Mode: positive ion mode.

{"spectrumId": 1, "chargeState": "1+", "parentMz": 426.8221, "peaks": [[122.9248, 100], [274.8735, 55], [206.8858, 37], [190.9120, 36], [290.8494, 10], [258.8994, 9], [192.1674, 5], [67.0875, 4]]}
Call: Reads as inorganic or metal-containing ion. Retention 72 s.

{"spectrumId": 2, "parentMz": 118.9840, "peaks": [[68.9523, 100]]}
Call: Reads as inorganic or metal-containing ion. Retention 62 s.

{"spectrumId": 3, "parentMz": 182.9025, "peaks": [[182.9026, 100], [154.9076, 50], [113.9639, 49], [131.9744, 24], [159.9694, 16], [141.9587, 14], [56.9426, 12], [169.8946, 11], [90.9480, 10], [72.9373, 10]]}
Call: Reads as inorganic or metal-containing ion. Retention 62 s.

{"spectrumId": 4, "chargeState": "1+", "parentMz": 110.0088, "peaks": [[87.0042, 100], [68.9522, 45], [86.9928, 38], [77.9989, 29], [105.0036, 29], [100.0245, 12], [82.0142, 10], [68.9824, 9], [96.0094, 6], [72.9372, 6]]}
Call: Likely magnesium adduct ion: MgC3H4NO2+. Retention 61 s.

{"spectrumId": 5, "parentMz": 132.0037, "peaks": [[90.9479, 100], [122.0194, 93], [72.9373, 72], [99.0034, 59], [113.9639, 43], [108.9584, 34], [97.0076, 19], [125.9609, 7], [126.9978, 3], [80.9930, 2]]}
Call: Reads as inorganic or metal-containing ion. Retention 55 s.

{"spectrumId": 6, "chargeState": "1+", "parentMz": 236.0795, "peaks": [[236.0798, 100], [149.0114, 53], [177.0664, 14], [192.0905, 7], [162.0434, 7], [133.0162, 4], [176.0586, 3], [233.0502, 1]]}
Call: [M+K]+ of C9H15N3O2; best candidate, uncertain: Hercynine, C[N+](C)(C)C(Cc1cnc[nH]1)C(=O)[O-]. Another ion of the same compound would help confirm this. Retention 71 s.
Fragment ions: m/z 133.0162 C5H6KN2+ (loss of C4H9NO2); m/z 149.0114 C5H6KN2O+ (loss of C4H9NO); m/z 162.0434 C6H9KN3+ (loss of C3H6O2); m/z 176.0586 C7H11KN3+ (loss of C2H4O2); m/z 192.0905 C8H15KN3+ (loss of CO2); m/z 236.0798 precursor

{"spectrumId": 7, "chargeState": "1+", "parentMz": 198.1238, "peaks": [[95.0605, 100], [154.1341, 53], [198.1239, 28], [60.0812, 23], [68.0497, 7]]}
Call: Likely Hercynine, C[N+](C)(C)C(Cc1cnc[nH]1)C(=O)[O-] (C9H15N3O2, [M+H]+). Class: Carboxylic acids and derivatives. Retention 73 s.
Fragment ions: m/z 60.0812 C3H10N+ protonated trimethylamine; m/z 68.0497 C4H6N+ (loss of C5H10N2O2); m/z 95.0605 C5H7N2+ (loss of C4H9NO2); m/z 154.1341 C8H16N3+ (loss of CO2); m/z 198.1239 precursor
Chance of each structure for C9H15N3O2 [M+H]+: Hercynine, C[N+](C)(C)C(Cc1cnc[nH]1)C(=O)[O-] 71%; not listed 29%

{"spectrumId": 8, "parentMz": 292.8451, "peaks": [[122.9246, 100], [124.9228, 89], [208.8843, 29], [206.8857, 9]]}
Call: Reads as inorganic or metal-containing ion. Retention 72 s.

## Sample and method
Sample origin: Camellia sinensis
Mass spectrometer: Thermo Q-Exactive Focus
Time: 6 years storage
Factory: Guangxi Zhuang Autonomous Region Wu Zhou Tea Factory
Treatment: Liubao tea
Material: dark tea leaves
Study: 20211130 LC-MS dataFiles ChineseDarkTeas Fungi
